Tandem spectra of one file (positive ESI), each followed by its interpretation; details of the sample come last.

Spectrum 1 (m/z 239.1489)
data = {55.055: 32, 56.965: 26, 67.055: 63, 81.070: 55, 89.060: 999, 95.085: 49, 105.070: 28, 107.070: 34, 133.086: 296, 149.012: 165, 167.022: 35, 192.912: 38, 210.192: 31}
Likely pentaethylene glycol, OCCOCCOCCOCCOCCO (C10H22O6, [M+H]+). Class: Organooxygen compounds. Retention time: 7.4 min.
Peaks: 133.086 = C6H13O3+ (piece *CCOCCOCCO) | 95.085 = C7H11+ | 89.060 = C4H9O2+ (piece *CCOCCO) | 81.070 = C6H9+ | 67.055 = C5H7+
Structure candidates for C10H22O6 [M+H]+, most likely first: pentaethylene glycol, OCCOCCOCCOCCOCCO (0.87) | other (0.13)

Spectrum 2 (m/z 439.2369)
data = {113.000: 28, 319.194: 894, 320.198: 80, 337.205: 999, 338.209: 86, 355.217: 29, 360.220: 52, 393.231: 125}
Mass differences fit CH2O2 to 393.231. Candidate ion formulas, none certain: C20H41O6P2+ (score 0.21, explains 97%); C21H35N4O4S+ (score 0.19, explains 92%). Retention time: 7.3 min.

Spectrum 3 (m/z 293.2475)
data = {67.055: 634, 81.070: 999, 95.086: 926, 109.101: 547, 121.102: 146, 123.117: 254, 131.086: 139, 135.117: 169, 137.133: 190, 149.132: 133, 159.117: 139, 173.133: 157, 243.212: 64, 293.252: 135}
Tentatively the lipid FA 18:3 methyl ester (C19H32O2, [M+H]+). Retention time: 7.3 min.
Peaks: 243.212 = C18H27+ (loss of CH6O2) | 159.117 = C12H15+ | 149.132 = C11H17+ | 137.133 = C10H17+ | 135.117 = C10H15+ | 131.086 = C10H11+ | 123.117 = C9H15+ | 121.102 = C9H13+ | 109.101 = C8H13+ | 95.086 = C7H11+ | 81.070 = C6H9+ | 67.055 = C5H7+

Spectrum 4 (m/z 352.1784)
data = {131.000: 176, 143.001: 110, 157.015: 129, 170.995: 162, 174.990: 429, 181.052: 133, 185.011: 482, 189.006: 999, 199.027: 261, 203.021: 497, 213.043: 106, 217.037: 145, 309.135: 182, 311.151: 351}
Reads as metal adduct ion. Retention time: 7.7 min.

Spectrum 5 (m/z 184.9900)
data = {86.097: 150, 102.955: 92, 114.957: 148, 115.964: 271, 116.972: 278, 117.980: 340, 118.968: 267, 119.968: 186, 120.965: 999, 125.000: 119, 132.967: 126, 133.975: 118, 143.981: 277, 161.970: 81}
Reads as inorganic or metal-containing ion. Retention time: 7.6 min.

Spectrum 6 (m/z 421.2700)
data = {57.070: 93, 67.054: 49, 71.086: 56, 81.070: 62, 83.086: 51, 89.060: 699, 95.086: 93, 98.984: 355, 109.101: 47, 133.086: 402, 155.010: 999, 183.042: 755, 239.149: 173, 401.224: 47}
By mass alone: 133.086 C6H13O3+, 95.086 C7H11+, 89.060 C4H9O2+, 83.086 C6H11+, 81.070 C6H9+, 71.086 C5H11+, 57.070 C4H9+. Often a marker: 133.086 (polyethylene glycol unit), 89.060 (polyethylene glycol unit); isomers are possible. Candidate ion formulas, none certain: C21H42O6P+ (score 0.25, explains 94%). Retention time: 7.4 min.

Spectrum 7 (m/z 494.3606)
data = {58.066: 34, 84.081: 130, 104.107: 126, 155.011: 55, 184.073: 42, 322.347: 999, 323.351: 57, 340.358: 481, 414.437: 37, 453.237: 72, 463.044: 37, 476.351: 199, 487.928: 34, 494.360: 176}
Probably LPE O-20:1, C25H52NO6P, as [M+H]+. Retention time: 7.6 min.
Peaks: 494.360 = precursor | 476.351 = C25H51NO5P+ (loss of H2O) | 340.358 = C22H46NO+ | 322.347 = C22H44N+ | 184.073 = C5H15NO4P+ | 155.011 = C3H8O5P+ | 104.107 = C5H14NO+ | 84.081 = C5H10N+

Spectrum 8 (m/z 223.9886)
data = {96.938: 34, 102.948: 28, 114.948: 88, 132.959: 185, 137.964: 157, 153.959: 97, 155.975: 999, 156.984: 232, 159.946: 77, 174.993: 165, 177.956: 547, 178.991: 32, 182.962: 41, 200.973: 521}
Reads as inorganic or metal-containing ion. Retention time: 7.6 min.

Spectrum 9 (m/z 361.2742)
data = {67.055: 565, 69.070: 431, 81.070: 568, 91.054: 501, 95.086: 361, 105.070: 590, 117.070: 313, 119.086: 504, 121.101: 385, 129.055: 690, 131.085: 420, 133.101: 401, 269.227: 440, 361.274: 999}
Probably MG 20:4, C23H38O4, as [M+H-H2O]+. Retention time: 7.3 min.
Peaks: 361.274 = precursor | 269.227 = C20H29+ (loss of C3H8O3) | 133.101 = C10H13+ | 131.085 = C10H11+ | 129.055 = C6H9O3+ | 121.101 = C9H13+ | 119.086 = C9H11+ | 117.070 = C9H9+ | 105.070 = C8H9+ | 95.086 = C7H11+ | 91.054 = C7H7+ | 81.070 = C6H9+ | 69.070 = C5H9+ | 67.055 = C5H7+

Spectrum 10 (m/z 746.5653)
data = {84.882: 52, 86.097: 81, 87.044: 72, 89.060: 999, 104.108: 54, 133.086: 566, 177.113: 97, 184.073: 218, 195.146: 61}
Tentative composition C37H80NO13+. Class: Organooxygen compounds. Retention time: 7.2 min.
Peaks: 184.073 = C9H12O4+• | 177.113 = C8H17O4+ | 133.086 = C6H13O3+ | 89.060 = C4H9O2+ | 87.044 = C4H7O2+
Structure candidates for C37H76O13 [M+NH4]+, most likely first: CCCCCCCCCCCCCOCCOCCOCCOCCOCCOCCOCCOCCOCCOCCOCCOCCO (0.16) | CCCCCCCCCCCC(C)OCCOCCOCCOCCOCCOCCOCCOCCOCCOCCOCCOCCO (in silico) (0.06) | other (0.78)

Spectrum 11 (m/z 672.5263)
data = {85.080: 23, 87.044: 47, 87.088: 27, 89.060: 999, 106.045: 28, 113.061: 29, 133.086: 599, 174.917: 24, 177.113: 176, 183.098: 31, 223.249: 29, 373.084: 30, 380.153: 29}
C34H74NO11+; most likely C34H70O11 as [M+NH4]+. No structure assigned. Class: Organooxygen compounds. Retention time: 7.6 min.
Peaks: 177.113 = C8H17O4+ | 133.086 = C6H13O3+ | 89.060 = C4H9O2+ | 87.044 = C4H7O2+
Structure candidates for C34H70O11 [M+NH4]+, most likely first: CCCCCCCCCCCCCCOCCOCCOCCOCCOCCOCCOCCOCCOCCOCCO (0.28) | CCCCCCCCCCCCC(C)OCCOCCOCCOCCOCCOCCOCCOCCOCCOCCO (in silico) (0.05) | other (0.67)

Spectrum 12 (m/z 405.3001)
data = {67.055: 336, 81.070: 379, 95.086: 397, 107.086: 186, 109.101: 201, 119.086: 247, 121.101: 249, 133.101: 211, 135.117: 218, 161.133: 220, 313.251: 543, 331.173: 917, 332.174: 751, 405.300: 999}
The ion is C25H41O4+. Class: Glycerolipids. Retention time: 7.4 min.
Peaks: 405.300 = precursor | 161.133 = C12H17+ | 135.117 = C10H15+ | 133.101 = C10H13+ | 121.101 = C9H13+ | 119.086 = C9H11+ | 109.101 = C8H13+ | 107.086 = C8H11+ | 95.086 = C7H11+ | 81.070 = C6H9+ | 67.055 = C5H7+

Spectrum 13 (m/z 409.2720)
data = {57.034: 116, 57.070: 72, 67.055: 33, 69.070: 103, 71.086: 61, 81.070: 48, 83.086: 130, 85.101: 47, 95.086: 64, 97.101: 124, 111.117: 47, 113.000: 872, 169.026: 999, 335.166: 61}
C20H42O6P+; most likely C20H41O6P as [M+H]+. No structure assigned. Retention time: 7.6 min.
Peaks: 169.026 = C4H10O5P+ | 113.000 = CH6O4P+ | 111.117 = C8H15+ | 97.101 = C7H13+ | 95.086 = C7H11+ | 85.101 = C6H13+ | 83.086 = C6H11+ | 81.070 = C6H9+ | 71.086 = C5H11+ | 69.070 = C5H9+ | 57.070 = C4H9+ | 57.034 = C3H5O+
Structure candidates for C20H41O6P [M+H]+, most likely first: CCCCCCCCCCCCCCCC1OCC(COP(=O)(O)OC)O1 (in silico) (0.19) | other (0.81)

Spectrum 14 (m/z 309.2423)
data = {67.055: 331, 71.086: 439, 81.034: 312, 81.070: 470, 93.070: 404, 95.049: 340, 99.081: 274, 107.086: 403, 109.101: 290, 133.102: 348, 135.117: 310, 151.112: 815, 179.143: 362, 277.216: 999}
Tentatively the lipid FA 18:3;O methyl ester (C19H32O3, [M+H]+). Retention time: 7.5 min.
Peaks: 277.216 = C18H29O2+ (loss of CH4O) | 179.143 = C12H19O+ | 151.112 = C10H15O+ | 135.117 = C10H15+ | 133.102 = C10H13+ | 109.101 = C8H13+ | 107.086 = C8H11+ | 99.081 = C6H11O+ | 95.049 = C6H7O+ | 93.070 = C7H9+ | 81.070 = C6H9+ | 81.034 = C5H5O+ | 71.086 = C5H11+ | 67.055 = C5H7+

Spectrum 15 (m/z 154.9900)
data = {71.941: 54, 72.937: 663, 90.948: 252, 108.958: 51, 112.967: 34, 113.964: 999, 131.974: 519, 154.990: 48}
Reads as inorganic or metal-containing ion. Retention time: 7.5 min.

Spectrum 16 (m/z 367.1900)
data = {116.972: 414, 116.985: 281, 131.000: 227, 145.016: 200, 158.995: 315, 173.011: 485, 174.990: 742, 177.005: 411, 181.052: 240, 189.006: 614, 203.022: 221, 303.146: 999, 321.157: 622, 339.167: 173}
Unknown. Retention time: 7.5 min.

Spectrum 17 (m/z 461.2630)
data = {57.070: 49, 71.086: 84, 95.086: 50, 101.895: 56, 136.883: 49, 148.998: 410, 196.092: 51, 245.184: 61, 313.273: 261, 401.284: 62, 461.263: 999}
Tentatively CCCCCCCCCCCCCCCC(=O)OCC(O)COP(=O)(O)OCC or a related isomer (C21H43O7P, [M+Na]+). Class: Glycerophospholipids. Retention time: 7.4 min.
Peaks: 461.263 = precursor | 313.273 = C19H37O3+ | 148.998 = C2H7NaO4P+ | 95.086 = C7H11+ | 71.086 = C5H11+ | 57.070 = C4H9+
Structure candidates for C21H43O7P [M+Na]+, most likely first: CCCCCCCCCCCCCCCC(=O)OCC(O)COP(=O)(O)OCC (0.52) | CCCCCCCCCCCCCCCC(=O)OCC(O)COP(=O)(OC)OC (0.24) | other (0.24)

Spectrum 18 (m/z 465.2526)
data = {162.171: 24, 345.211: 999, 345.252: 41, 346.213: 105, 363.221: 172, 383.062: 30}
Candidate ion formulas, none certain: C23H37N4O4S+ (score 0.09, explains 86%). Retention time: 7.6 min.

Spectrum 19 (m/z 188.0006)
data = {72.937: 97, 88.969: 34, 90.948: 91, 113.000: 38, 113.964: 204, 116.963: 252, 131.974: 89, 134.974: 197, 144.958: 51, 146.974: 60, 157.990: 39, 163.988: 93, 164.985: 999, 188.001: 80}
Reads as inorganic or metal-containing ion. Retention time: 7.3 min.

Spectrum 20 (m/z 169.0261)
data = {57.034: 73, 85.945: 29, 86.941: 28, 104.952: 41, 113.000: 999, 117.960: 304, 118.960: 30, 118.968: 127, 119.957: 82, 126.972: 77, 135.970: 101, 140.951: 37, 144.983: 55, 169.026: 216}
C4H10O5P+; most likely C4H9O5P as [M+H]+. No structure assigned. Class: Organic phosphoric acids and derivatives. A better scan would help confirm this. Retention time: 7.6 min.
Peaks: 169.026 = precursor | 113.000 = CH6O4P+ (loss of C3H4O) | 57.034 = C3H5O+
Structure candidates for C4H9O5P [M+H]+, most likely first: methyl oxiran-2-ylmethyl hydrogen phosphate, COP(=O)(O)OCC1CO1 (0.12) | COP1(=O)OCC(O)CO1 (0.03) | other (0.85)

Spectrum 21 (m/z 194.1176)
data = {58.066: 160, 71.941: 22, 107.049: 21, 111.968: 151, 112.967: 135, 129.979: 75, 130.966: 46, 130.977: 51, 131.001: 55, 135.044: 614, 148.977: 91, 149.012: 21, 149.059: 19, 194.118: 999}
C11H16NO2+; most likely C11H16NO2 as [M]+. No structure assigned. Retention time: 7.6 min.
Peaks: 194.118 = precursor | 135.044 = C8H7O2+ (loss of C3H9N) | 58.066 = C3H8N+
Structure candidates for C11H16NO2 [M]+, most likely first: (4-carboxyphenyl)methyl-trimethylazanium, C[N+](C)(C)Cc1ccc(C(=O)O)cc1 (0.51) | other (0.49)

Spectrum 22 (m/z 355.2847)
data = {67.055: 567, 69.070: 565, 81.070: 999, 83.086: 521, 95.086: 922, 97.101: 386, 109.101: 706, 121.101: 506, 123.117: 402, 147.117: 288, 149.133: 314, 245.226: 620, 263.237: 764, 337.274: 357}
C21H39O4+; most likely C21H38O4 as [M+H]+. No structure assigned. Retention time: 7.3 min.
Peaks: 337.274 = C21H37O3+ (loss of H2O) | 263.237 = C18H31O+ (loss of C3H8O3) | 245.226 = C18H29+ | 149.133 = C11H17+ | 147.117 = C11H15+ | 123.117 = C9H15+ | 121.101 = C9H13+ | 109.101 = C8H13+ | 97.101 = C7H13+ | 95.086 = C7H11+ | 83.086 = C6H11+ | 81.070 = C6H9+ | 69.070 = C5H9+ | 67.055 = C5H7+

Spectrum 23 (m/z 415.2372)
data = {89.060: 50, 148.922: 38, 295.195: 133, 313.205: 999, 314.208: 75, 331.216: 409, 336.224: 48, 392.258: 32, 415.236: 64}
By mass alone: 89.060 C4H9O2+. Candidate ion formulas, none certain: C19H35N4O4S+ (score 0.17, explains 88%). Retention time: 7.6 min.

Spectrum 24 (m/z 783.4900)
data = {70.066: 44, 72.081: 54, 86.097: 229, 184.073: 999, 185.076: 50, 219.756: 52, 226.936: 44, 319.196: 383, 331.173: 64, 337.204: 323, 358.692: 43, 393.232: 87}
By mass alone: 86.097 C5H12N+, 72.081 C4H10N+. Retention time: 7.4 min.

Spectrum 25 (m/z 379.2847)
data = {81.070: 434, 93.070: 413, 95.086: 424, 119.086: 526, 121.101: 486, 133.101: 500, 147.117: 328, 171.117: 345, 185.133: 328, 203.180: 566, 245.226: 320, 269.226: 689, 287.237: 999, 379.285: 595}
C23H39O4+; most likely C23H38O4 as [M+H]+. No structure assigned. Retention time: 7.3 min.
Peaks: 379.285 = precursor | 287.237 = C20H31O+ (loss of C3H8O3) | 269.226 = C20H29+ | 245.226 = C18H29+ | 203.180 = C15H23+ | 185.133 = C14H17+ | 171.117 = C13H15+ | 147.117 = C11H15+ | 133.101 = C10H13+ | 121.101 = C9H13+ | 119.086 = C9H11+ | 95.086 = C7H11+ | 93.070 = C7H9+ | 81.070 = C6H9+

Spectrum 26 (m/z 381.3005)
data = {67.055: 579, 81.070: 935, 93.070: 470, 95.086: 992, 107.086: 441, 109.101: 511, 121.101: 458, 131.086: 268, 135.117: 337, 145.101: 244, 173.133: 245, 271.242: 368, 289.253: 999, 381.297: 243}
C23H41O4+; most likely C23H40O4 as [M+H]+. No structure assigned. Class: Glycerolipids. Retention time: 7.5 min.
Peaks: 381.297 = precursor | 289.253 = C20H33O+ (loss of C3H8O3) | 271.242 = C20H31+ | 173.133 = C13H17+ | 145.101 = C11H13+ | 135.117 = C10H15+ | 131.086 = C10H11+ | 121.101 = C9H13+ | 109.101 = C8H13+ | 107.086 = C8H11+ | 95.086 = C7H11+ | 93.070 = C7H9+ | 81.070 = C6H9+ | 67.055 = C5H7+

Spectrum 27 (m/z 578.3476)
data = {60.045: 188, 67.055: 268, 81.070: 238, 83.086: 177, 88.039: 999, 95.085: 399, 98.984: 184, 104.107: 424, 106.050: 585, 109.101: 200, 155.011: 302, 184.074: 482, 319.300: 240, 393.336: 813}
Tentatively the lipid LPS 22:2 (C28H52NO9P, [M+H]+). Retention time: 7.2 min.
Peaks: 393.336 = C25H45O3+ | 319.300 = C22H39O+ | 184.074 = C5H15NO4P+ | 155.011 = C3H8O5P+ | 109.101 = C8H13+ | 106.050 = C3H8NO3+ | 104.107 = C5H14NO+ | 98.984 = H4O4P+ | 95.085 = C7H11+ | 88.039 = C3H6NO2+ | 83.086 = C6H11+ | 81.070 = C6H9+ | 67.055 = C5H7+ | 60.045 = C2H6NO+

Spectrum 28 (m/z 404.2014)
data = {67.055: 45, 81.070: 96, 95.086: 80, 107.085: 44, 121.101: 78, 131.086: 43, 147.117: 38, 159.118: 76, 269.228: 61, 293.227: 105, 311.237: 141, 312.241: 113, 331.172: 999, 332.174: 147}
By mass alone: 159.118 C12H15+, 121.101 C9H13+, 95.086 C7H11+, 81.070 C6H9+. Retention time: 7.4 min.

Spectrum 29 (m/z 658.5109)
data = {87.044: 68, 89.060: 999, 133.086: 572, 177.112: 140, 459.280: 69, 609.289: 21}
C33H72NO11+; most likely C33H68O11 as [M+NH4]+. No structure assigned. Class: Organooxygen compounds. Retention time: 7.3 min.
Peaks: 459.280 = C20H43O11+ | 177.112 = C8H17O4+ | 133.086 = C6H13O3+ | 89.060 = C4H9O2+ | 87.044 = C4H7O2+
Structure candidates for C33H68O11 [M+NH4]+, most likely first: C13-Alcohol-10-ethoxylate, CCCCCCCCCCCCCOCCOCCOCCOCCOCCOCCOCCOCCOCCOCCO (0.23) | CCCCCCCCCCCC(C)OCCOCCOCCOCCOCCOCCOCCOCCOCCOCCO (0.20) | CC(C)CCCCCCCCCCOCCOCCOCCOCCOCCOCCOCCOCCOCCOCCO (0.05) | other (0.52)

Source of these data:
Source: Mus musculus
Instrument: Q Exactive
Sample: material: colon; method: reverse phase C18, positive ESI, Q Exactive; extract: methanol-water (1:1)
Project: ABX 3D Mouse Plates 1-16
Keywords: 3DMouse
Accession: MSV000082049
